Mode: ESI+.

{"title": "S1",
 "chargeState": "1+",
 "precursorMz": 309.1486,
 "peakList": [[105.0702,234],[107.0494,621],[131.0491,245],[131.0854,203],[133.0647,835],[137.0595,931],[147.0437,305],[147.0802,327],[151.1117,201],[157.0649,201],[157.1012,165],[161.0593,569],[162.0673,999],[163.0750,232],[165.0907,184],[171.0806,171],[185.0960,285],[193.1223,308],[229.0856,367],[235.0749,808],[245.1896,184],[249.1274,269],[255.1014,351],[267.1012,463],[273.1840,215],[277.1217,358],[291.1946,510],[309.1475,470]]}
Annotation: By mass alone: 157.1012 C12H13+, 151.1117 C10H15O+, 131.0854 C10H11+, 107.0494 C7H7O+, 105.0702 C8H9+. RT 256 s.

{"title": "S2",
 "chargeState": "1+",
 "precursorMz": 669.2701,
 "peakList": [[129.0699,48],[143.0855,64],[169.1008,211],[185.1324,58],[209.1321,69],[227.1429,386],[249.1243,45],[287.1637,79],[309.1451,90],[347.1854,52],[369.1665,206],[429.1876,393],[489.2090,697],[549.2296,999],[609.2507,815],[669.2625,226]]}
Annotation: By mass alone: 169.1008 C13H13+, 143.0855 C11H11+. RT 257 s.

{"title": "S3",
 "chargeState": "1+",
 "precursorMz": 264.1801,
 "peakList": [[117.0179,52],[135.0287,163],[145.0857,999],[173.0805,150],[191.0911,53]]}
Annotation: By mass alone: 145.0857 C7H13O3+. RT 257 s.

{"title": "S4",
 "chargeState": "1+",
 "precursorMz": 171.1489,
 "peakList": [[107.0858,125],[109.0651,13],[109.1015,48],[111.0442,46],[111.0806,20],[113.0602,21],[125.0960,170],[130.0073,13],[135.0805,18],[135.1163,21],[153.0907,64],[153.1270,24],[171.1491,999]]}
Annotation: By mass alone: 125.0960 C8H13O+, 111.0806 C7H11O+, 109.1015 C8H13+. RT 257 s.

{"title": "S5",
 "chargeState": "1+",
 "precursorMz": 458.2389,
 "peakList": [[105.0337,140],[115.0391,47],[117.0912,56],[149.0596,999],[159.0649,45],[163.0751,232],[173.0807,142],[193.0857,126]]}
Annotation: By mass alone: 173.0807 C8H13O4+, 117.0912 C6H13O2+. RT 257 s.

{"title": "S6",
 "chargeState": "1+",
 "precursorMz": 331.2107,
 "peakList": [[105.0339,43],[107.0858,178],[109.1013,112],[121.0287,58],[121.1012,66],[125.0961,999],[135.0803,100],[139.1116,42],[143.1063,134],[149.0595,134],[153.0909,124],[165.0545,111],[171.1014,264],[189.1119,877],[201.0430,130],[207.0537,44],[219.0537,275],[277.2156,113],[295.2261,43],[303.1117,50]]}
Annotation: By mass alone: 171.1014 C9H15O3+, 143.1063 C8H15O2+, 135.0803 C9H11O+, 125.0961 C8H13O+, 109.1013 C8H13+, 107.0858 C8H11+. RT 258 s.

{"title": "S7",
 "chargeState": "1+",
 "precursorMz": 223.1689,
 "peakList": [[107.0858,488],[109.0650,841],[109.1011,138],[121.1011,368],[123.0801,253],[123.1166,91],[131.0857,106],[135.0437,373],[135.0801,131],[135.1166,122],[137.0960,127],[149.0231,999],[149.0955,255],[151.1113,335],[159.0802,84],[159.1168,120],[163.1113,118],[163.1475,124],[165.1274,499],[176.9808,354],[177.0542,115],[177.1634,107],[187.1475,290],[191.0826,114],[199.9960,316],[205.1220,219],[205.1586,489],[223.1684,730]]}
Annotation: By mass alone: 165.1274 C11H17O+, 163.1475 C12H19+, 163.1113 C11H15O+, 151.1113 C10H15O+, 137.0960 C9H13O+, 135.1166 C10H15+, 135.0801 C9H11O+, 123.1166 C9H15+, 123.0801 C8H11O+, 109.1011 C8H13+, 109.0650 C7H9O+, 107.0858 C8H11+. RT 258 s.

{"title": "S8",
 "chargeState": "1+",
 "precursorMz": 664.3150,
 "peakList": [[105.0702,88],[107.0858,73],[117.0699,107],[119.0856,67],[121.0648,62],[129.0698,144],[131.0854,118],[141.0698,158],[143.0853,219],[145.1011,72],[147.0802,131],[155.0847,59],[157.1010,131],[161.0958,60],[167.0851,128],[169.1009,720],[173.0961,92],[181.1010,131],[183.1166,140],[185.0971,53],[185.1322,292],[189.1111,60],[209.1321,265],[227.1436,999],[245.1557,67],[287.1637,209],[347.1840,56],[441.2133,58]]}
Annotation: By mass alone: 169.1009 C13H13+, 157.1010 C12H13+, 145.1011 C11H13+, 143.0853 C11H11+, 141.0698 C11H9+, 131.0854 C10H11+, 129.0698 C10H9+, 121.0648 C8H9O+, 119.0856 C9H11+, 117.0699 C9H9+, 107.0858 C8H11+, 105.0702 C8H9+. RT 258 s.

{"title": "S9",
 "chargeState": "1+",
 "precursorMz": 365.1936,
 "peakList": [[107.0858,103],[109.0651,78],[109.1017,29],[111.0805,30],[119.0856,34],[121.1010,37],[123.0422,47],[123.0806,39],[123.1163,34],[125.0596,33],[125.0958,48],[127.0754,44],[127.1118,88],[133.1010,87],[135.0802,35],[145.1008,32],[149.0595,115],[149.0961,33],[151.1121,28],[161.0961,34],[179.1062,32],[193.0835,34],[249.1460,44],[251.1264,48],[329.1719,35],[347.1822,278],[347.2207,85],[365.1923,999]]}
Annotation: By mass alone: 151.1121 C10H15O+, 149.0961 C10H13O+, 145.1008 C11H13+, 135.0802 C9H11O+, 133.1010 C10H13+, 127.1118 C8H15O+, 127.0754 C7H11O2+, 125.0958 C8H13O+, 125.0596 C7H9O2+, 123.1163 C9H15+, 123.0806 C8H11O+, 119.0856 C9H11+, 111.0805 C7H11O+, 109.0651 C7H9O+, 107.0858 C8H11+. RT 259 s.

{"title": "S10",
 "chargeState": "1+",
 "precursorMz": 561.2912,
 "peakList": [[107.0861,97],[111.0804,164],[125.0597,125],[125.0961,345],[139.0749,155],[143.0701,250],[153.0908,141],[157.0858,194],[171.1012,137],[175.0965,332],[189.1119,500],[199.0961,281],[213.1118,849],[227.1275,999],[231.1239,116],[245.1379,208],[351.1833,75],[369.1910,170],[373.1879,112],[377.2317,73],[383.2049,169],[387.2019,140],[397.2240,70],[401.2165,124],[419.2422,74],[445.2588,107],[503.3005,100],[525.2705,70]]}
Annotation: By mass alone: 171.1012 C9H15O3+, 157.0858 C8H13O3+, 143.0701 C7H11O3+, 125.0961 C8H13O+, 125.0597 C7H9O2+, 111.0804 C7H11O+. RT 259 s.

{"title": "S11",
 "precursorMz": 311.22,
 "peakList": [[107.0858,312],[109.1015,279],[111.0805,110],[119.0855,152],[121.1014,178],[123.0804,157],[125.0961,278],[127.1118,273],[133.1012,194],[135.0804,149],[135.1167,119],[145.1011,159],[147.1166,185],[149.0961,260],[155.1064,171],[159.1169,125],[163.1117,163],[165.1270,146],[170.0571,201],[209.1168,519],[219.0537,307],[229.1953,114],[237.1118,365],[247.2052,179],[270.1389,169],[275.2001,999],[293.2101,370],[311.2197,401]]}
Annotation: By mass alone: 165.1270 C11H17O+, 163.1117 C11H15O+, 155.1064 C9H15O2+, 149.0961 C10H13O+, 147.1166 C11H15+, 135.1167 C10H15+, 135.0804 C9H11O+, 133.1012 C10H13+, 127.1118 C8H15O+, 125.0961 C8H13O+, 123.0804 C8H11O+, 119.0855 C9H11+, 111.0805 C7H11O+, 109.1015 C8H13+, 107.0858 C8H11+. RT 259 s.

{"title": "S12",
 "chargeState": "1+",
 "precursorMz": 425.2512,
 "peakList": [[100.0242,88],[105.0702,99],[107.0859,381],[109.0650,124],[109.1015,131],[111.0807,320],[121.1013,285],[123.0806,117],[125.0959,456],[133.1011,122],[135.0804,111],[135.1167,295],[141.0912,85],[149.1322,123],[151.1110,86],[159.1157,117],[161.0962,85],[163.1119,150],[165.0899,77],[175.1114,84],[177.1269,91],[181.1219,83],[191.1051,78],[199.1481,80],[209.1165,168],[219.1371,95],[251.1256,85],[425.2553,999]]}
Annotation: By mass alone: 163.1119 C11H15O+, 149.1322 C11H17+, 141.0912 C8H13O2+, 135.1167 C10H15+, 135.0804 C9H11O+, 133.1011 C10H13+, 125.0959 C8H13O+, 123.0806 C8H11O+, 111.0807 C7H11O+, 109.1015 C8H13+, 109.0650 C7H9O+, 107.0859 C8H11+, 105.0702 C8H9+. RT 260 s.

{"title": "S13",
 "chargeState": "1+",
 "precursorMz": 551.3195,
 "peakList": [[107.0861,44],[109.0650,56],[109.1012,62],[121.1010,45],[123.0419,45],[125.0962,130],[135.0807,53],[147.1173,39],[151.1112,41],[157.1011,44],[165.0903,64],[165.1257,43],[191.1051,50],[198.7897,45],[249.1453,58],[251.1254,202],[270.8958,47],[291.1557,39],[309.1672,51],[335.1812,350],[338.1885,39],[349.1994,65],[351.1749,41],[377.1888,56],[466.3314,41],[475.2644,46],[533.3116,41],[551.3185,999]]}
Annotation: By mass alone: 157.1011 C12H13+, 135.0807 C9H11O+, 125.0962 C8H13O+, 109.1012 C8H13+, 109.0650 C7H9O+. RT 260 s.

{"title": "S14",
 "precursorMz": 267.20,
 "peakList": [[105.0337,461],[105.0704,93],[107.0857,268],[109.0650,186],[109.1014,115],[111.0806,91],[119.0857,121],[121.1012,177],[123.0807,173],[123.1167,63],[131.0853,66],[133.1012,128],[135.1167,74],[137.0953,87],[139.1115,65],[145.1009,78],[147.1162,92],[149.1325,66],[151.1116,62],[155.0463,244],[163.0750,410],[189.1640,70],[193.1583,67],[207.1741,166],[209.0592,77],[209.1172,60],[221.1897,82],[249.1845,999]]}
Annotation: No annotation. RT 260 s.

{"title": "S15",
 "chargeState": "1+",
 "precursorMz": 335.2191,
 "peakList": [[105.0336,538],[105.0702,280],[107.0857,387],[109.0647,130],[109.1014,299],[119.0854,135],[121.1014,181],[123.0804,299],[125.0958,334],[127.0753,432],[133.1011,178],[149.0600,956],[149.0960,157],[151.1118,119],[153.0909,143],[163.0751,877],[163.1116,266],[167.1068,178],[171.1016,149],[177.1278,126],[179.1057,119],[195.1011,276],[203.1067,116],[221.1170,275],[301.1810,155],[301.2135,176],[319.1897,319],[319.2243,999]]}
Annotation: By mass alone: 171.1016 C9H15O3+, 167.1068 C10H15O2+, 151.1118 C10H15O+, 133.1011 C10H13+, 127.0753 C7H11O2+, 125.0958 C8H13O+, 123.0804 C8H11O+, 119.0854 C9H11+, 109.1014 C8H13+, 109.0647 C7H9O+, 107.0857 C8H11+, 105.0702 C8H9+. RT 262 s.

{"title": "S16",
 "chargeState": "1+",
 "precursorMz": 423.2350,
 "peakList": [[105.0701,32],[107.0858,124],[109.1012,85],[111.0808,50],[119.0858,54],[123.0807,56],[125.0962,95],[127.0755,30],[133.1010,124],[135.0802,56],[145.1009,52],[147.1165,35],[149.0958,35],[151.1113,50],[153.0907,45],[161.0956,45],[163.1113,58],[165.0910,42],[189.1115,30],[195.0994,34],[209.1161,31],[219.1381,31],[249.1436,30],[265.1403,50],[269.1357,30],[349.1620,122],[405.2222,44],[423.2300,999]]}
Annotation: By mass alone: 165.0910 C10H13O2+, 163.1113 C11H15O+, 151.1113 C10H15O+, 149.0958 C10H13O+, 147.1165 C11H15+, 145.1009 C11H13+, 135.0802 C9H11O+, 133.1010 C10H13+, 127.0755 C7H11O2+, 125.0962 C8H13O+, 123.0807 C8H11O+, 119.0858 C9H11+, 111.0808 C7H11O+, 109.1012 C8H13+, 107.0858 C8H11+, 105.0701 C8H9+. RT 262 s.

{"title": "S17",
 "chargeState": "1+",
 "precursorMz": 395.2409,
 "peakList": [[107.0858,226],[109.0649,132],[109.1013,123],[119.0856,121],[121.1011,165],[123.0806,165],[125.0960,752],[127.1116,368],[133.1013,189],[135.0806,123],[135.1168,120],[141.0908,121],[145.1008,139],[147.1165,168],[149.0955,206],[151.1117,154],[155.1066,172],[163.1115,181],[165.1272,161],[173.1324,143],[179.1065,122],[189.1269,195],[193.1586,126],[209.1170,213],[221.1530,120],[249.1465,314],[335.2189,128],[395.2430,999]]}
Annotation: By mass alone: 173.1324 C13H17+, 165.1272 C11H17O+, 163.1115 C11H15O+, 155.1066 C9H15O2+, 151.1117 C10H15O+, 147.1165 C11H15+, 145.1008 C11H13+, 141.0908 C8H13O2+, 135.1168 C10H15+, 135.0806 C9H11O+, 133.1013 C10H13+, 127.1116 C8H15O+, 125.0960 C8H13O+, 123.0806 C8H11O+, 119.0856 C9H11+, 109.1013 C8H13+, 109.0649 C7H9O+, 107.0858 C8H11+. RT 262 s.

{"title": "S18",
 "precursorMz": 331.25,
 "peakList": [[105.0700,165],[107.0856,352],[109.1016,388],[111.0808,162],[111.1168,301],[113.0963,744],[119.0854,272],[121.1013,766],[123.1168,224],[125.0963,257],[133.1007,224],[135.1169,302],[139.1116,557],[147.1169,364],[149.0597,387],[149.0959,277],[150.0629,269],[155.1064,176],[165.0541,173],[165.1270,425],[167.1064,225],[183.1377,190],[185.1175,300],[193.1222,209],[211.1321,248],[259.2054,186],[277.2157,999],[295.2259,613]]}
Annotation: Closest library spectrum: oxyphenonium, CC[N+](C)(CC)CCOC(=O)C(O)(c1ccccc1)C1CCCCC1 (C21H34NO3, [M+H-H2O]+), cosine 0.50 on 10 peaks; too weak to name it. By mass alone: 139.1116 C9H15O+, 125.0963 C8H13O+, 123.1168 C9H15+, 119.0854 C9H11+, 113.0963 C7H13O+, 111.1168 C8H15+, 111.0808 C7H11O+, 109.1016 C8H13+, 107.0856 C8H11+, 105.0700 C8H9+. RT 262 s.

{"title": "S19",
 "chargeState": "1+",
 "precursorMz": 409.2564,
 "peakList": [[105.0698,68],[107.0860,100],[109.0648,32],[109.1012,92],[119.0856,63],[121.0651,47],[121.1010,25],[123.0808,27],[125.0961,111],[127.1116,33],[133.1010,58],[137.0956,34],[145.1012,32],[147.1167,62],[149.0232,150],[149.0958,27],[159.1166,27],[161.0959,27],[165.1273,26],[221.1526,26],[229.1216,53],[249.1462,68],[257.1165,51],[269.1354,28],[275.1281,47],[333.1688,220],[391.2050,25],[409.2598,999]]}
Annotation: By mass alone: 165.1273 C11H17O+, 159.1166 C12H15+, 149.0958 C10H13O+, 147.1167 C11H15+, 145.1012 C11H13+, 137.0956 C9H13O+, 133.1010 C10H13+, 127.1116 C8H15O+, 125.0961 C8H13O+, 123.0808 C8H11O+, 121.0651 C8H9O+, 119.0856 C9H11+, 109.1012 C8H13+, 109.0648 C7H9O+, 107.0860 C8H11+, 105.0698 C8H9+. RT 262 s.

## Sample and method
The study covers: Homo sapiens, Felis catus
Instrument: qExactive
Run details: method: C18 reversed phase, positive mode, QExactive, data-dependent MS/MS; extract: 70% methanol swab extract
Data set: Fermentation Festival Samples GNPS
